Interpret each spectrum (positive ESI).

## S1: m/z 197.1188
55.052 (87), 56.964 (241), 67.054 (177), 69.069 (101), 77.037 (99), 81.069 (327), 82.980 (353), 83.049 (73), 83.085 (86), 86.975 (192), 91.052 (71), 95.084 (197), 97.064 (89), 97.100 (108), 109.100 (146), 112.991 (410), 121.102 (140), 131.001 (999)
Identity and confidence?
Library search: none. No formula scored well. By mass alone: 121.102 C9H13+. Observed at 4.1 min.

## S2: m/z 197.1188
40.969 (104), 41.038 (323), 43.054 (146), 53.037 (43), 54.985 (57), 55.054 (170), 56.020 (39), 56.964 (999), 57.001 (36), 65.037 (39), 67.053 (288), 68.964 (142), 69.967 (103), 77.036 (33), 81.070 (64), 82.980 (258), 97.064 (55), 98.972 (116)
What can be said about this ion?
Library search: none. No formula scored well. By mass alone: 81.070 C6H9+, 55.054 C4H7+, 43.054 C3H7+. Observed at 4.1 min.

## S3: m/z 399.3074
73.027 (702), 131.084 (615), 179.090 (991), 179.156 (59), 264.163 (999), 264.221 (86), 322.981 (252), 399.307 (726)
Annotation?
Composition C21H44NaO5+; not identified further. This ion alone may not settle the call. Observed at 4.1 min.

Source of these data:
Source: Thapsia garganica
Preparation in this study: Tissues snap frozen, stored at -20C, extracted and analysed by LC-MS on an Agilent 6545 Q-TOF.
Title: Thapsia Chemical Defense
